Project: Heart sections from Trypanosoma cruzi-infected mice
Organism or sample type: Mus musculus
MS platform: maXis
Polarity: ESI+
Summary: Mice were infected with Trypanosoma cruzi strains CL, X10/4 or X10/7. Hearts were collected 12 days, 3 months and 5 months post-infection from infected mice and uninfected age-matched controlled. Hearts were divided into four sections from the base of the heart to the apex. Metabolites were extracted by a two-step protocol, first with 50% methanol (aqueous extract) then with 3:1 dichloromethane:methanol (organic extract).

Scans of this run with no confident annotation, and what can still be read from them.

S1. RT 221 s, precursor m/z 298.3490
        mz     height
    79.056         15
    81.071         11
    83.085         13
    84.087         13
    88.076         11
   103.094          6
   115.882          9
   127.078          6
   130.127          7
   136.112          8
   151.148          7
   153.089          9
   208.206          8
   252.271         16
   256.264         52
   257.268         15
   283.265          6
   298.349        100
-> Best ion formula, uncertain: C20H44N+. A better scan would help confirm this.

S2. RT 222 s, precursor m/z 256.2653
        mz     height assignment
    79.054          2    C6H7+
    81.070          2    C6H9+
    83.087          2   C6H11+
    85.053          1
    85.066          1   C5H9O+
    85.101          1   C6H13+
    86.885          1
    88.076         21 C4H10NO+
    93.070          2    C7H9+
    97.103          1   C7H13+
   102.090          5 C5H12NO+
   103.096          1
   114.092          2 C6H12NO+
   116.108          1 C6H14NO+
   116.972          2
   172.174          2
   190.005          1
   256.265        100 C16H34NO+ precursor
-> Best ion formula, uncertain: C16H34NO+. Likely class: Fatty Acyls. Possibly formed in the source. Estimated probability 0.84.

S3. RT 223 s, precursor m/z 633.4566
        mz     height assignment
    81.069          4    C6H9+
    83.048          3   C5H7O+
    83.086          3   C6H11+
    85.102          3   C6H13+
    86.098         19  C5H12N+
    93.071          2    C7H9+
    95.088          6
    98.984          5   H4O4P+
   109.103          2
   125.001          5
   131.085          2  C10H11+
   155.009          2
   171.030          2
   184.074         27
   185.080          2
   243.289          3
   437.237          3
   633.456        100 C33H66N2O7P+ precursor
-> Tentatively the lipid LPC 25:3 or its isomer PC O-25:3 (C33H62NO7P, [M+NH4]+). A better scan would help confirm this. Estimated probability 0.66.

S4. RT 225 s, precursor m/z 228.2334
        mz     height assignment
    83.086          1   C6H11+
    84.080         13  C5H10N+
    98.097          4  C6H12N+
    98.977          2
   100.102          1
   109.062          1
   114.129          1  C7H16N+
   117.958          1
   127.078          1
   136.967          2
   138.969          1
   158.155          1 C9H20NO+
   175.004          1
   176.972          1
   186.027          1
   210.227          6
   213.010          1
   228.234        100 C14H30NO+ precursor
-> Best ion formula, uncertain: C14H30NO+. Estimated probability 0.73.

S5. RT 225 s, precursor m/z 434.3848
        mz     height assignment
    75.044        100  C3H7O2+
    79.053         11    C6H7+
    81.071         41    C6H9+
    83.086         94   C6H11+
    84.088         12
    87.043         19  C4H7O2+
    89.061         31
    95.085         28   C7H11+
    97.101         56   C7H13+
   107.084          9
   109.101         11   C8H13+
   124.998         12
   131.070         17 C6H11O3+
   133.086         13
   149.083         13 C6H13O4+
   184.074         13
   239.150         11
   417.358         43 C24H49O5+
-> Best ion formula, uncertain: C24H52NO5+. This ion alone may not settle the call. Estimated probability 0.81.

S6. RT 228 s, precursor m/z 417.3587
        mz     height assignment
    75.044         89  C3H7O2+
    79.054         15    C6H7+
    81.070         53    C6H9+
    83.050          7   C5H7O+
    83.085        100   C6H11+
    84.089          6
    85.102          7   C6H13+
    87.044         27  C4H7O2+
    93.070         11    C7H9+
    95.086         36   C7H11+
    97.101         42   C7H13+
   109.101         12   C8H13+
   111.117          7   C8H15+
   119.085         10   C9H11+
   121.103          6   C9H13+
   131.071         11 C6H11O3+
   167.094          7
   417.357         16 C24H49O5+ precursor
-> [M+H]+ of C24H48O5; a weak lead is CCCCCCCCC=CCCCCCCCCOCC(O)COCC(O)CO or something close to it. Likely class: Glycerolipids. Estimated probability 0.52.
Chance of each structure for C24H48O5 [M+H]+: CCCCCCCCC=CCCCCCCCCOCC(O)COCC(O)CO (0.52) | CCCCCCCCC=CCCCCCCCCOC(CO)COCC(O)CO (0.05) | not listed (0.43)

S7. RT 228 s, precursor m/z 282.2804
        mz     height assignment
    79.052         41
    81.071         40    C6H9+
    83.049         15   C5H7O+
    83.086         25   C6H11+
    84.090         14
    86.062         27  C4H8NO+
    86.098         19  C5H12N+
    91.053         12
    93.070         34    C7H9+
    95.086         46   C7H11+
    97.103         46   C7H13+
   107.088         22
   125.097         15  C8H13O+
   128.109         23
   135.118         23  C10H15+
   240.232         18 C15H30NO+
   265.253         16 C18H33O+
   282.281        100 C18H36NO+ precursor
-> The ion is C18H36NO+. Estimated probability 1.00.

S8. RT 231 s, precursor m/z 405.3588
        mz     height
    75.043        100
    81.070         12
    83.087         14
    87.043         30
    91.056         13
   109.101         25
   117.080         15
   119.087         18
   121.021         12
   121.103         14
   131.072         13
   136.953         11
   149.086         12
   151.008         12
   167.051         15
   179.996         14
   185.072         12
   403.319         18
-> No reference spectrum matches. Formula candidates: C23H49O5+ 0.44. Small ions: 119.087 C9H11+, 87.043 C4H7O2+, 83.087 C6H11+, 75.043 C3H7O2+.

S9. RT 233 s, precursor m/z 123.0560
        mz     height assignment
    80.050         61   C5H6N+
    81.054         10
    83.061          4
    85.975          2
    94.078          8
    96.046          4  C5H6NO+
   108.056          7
   116.975          7
   123.056        100 C6H7N2O+ precursor
-> Likely Nicotinamide, NC(=O)c1cccnc1 (C6H6N2O, [M+H]+). Likely class: Pyridines and derivatives. A better scan would help confirm this. Estimated probability 0.82.
Chance of each structure for C6H6N2O [M+H]+: Nicotinamide, NC(=O)c1cccnc1 (0.82) | Isonicotinamide, NC(=O)c1ccncc1 (0.05) | not listed (0.13)

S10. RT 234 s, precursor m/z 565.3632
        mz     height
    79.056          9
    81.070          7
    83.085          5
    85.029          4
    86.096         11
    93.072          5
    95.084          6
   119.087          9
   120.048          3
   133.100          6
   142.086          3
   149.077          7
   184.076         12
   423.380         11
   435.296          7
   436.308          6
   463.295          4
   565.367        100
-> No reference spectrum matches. No formula scored well. Small ions: 119.087 C9H11+, 93.072 C7H9+, 86.096 C5H12N+, 83.085 C6H11+, 81.070 C6H9+, 79.056 C6H7+.

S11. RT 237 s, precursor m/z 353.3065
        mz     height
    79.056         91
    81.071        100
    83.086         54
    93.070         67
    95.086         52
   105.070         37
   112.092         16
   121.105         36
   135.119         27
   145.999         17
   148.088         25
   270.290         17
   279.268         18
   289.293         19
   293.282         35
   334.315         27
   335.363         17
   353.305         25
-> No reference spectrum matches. No formula scored well. Neutral losses: CH2O2 + H2O to 289.293. Small ions: 135.119 C10H15+, 95.086 C7H11+, 83.086 C6H11+, 81.071 C6H9+, 79.056 C6H7+.

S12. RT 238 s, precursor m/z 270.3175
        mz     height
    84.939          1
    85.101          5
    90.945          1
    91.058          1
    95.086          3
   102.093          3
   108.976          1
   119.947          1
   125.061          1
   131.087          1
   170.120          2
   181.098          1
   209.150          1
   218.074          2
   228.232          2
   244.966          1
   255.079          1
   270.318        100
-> Best ion formula, uncertain: C18H40N+.

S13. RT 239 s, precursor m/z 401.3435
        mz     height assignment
    79.054         32    C6H7+
    81.070        100    C6H9+
    91.055         82    C7H7+
    95.088         59
    97.066         27   C6H9O+
   105.069         35    C8H9+
   107.086         37   C8H11+
   109.101         27   C8H13+
   117.073         26
   125.003         32
   145.103         40
   147.116         39  C11H15+
   159.119         53  C12H15+
   163.146         32
   173.134         39  C13H17+
   187.150         27  C14H19+
   273.222         42 C19H29O+
   399.308         34
-> Best ion formula, uncertain: C27H45O2+. Likely class: Steroids and steroid derivatives. Estimated probability 0.84.
Chance of each structure for C27H44O2 [M+H]+: alfacalcidol, C=C1C(=CC=C2CCCC3(C)C2CCC3C(C)CCCC(C)C)CC(O)CC1O (0.21) | not listed (0.79)

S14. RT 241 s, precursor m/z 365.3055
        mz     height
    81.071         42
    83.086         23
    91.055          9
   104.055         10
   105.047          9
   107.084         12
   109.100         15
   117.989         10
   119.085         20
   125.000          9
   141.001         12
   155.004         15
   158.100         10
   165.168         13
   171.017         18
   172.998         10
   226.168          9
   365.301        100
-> The ion is C21H42NaO3+. This ion alone may not settle the call.

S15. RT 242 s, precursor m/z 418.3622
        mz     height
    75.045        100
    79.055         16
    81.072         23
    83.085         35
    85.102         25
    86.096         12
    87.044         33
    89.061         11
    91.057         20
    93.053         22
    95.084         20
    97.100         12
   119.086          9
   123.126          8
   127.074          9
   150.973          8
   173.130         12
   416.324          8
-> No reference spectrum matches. No formula scored well. Small ions: 119.086 C9H11+, 97.100 C7H13+, 89.061 C4H9O2+, 87.044 C4H7O2+, 86.096 C5H12N+, 85.102 C6H13+, 83.085 C6H11+, 79.055 C6H7+, 75.045 C3H7O2+.

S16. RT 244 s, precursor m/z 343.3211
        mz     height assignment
    75.041         23
    81.071         11    C6H9+
    83.086        100   C6H11+
    84.089          5
    95.070          5
    96.078          9
    97.067          5
    97.101         22   C7H13+
    98.059          6
   135.962          5
   156.024          7
   176.068          6
   181.047          6
   184.958          6
   209.095          8
   284.293         11
   324.332         27
   341.397         11
-> Tentatively the lipid MG O-18:1 (C21H42O3, [M+H]+). Estimated probability 0.56.

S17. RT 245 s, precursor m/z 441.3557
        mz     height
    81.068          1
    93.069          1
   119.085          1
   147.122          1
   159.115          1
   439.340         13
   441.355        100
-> The ion is C24H50NaO5+. This ion alone may not settle the call.

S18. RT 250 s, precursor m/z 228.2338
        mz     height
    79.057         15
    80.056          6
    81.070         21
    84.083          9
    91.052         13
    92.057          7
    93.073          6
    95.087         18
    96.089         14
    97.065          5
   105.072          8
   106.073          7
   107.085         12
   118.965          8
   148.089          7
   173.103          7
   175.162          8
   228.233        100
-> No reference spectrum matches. No formula scored well.

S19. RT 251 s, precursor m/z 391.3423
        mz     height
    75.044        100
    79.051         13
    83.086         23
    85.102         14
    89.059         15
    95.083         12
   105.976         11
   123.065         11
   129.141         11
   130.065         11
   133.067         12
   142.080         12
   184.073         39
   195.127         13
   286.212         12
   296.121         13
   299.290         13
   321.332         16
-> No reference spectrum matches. No formula scored well. Small ions: 129.141 C7H17N2+, 89.059 C4H9O2+, 85.102 C6H13+, 83.086 C6H11+, 75.044 C3H7O2+.

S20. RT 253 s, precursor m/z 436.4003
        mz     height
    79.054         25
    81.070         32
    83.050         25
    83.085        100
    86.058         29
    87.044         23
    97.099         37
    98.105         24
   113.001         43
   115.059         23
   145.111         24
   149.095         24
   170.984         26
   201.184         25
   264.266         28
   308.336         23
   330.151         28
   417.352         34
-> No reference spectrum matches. No formula scored well. Small ions: 87.044 C4H7O2+, 83.085 C6H11+.

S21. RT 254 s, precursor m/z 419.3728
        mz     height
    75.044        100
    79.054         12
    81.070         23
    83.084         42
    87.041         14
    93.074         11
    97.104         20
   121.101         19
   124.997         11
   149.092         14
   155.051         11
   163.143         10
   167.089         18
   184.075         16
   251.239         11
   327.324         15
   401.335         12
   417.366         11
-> Best ion formula, uncertain: C24H51O5+. This ion alone may not settle the call.

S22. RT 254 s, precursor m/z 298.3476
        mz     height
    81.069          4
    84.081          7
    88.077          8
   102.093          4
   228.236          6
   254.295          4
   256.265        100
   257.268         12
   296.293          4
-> Best ion formula, uncertain: C20H44N+. Much of the strong signal is not assigned to this ion.

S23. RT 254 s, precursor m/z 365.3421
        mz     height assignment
    79.055         23    C6H7+
    81.070        100    C6H9+
    83.086         17   C6H11+
    85.104         19
    93.071         30    C7H9+
    95.086         57   C7H11+
   105.069         28    C8H9+
   109.101         92   C8H13+
   110.104         21
   117.071         34    C9H9+
   119.085         22   C9H11+
   123.115         14
   145.102         23  C11H13+
   159.114         28
   175.149         18  C13H19+
   184.069         16
   199.149         34
   247.229         13
-> Best ion formula, uncertain: C24H45O2+. A better scan would help confirm this. Estimated probability 0.73.

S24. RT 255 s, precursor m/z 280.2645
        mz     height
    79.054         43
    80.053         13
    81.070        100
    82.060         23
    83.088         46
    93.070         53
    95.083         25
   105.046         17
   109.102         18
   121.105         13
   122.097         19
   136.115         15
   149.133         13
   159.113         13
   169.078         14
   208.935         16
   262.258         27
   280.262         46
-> The ion is C18H34NO+.

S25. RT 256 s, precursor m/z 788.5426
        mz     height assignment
    86.097         19  C5H12N+
   125.000         16
   184.074        100
   185.077          6
-> Likely the lipid PS 36:2 (C42H78NO10P, [M+H]+). Estimated probability 0.85.
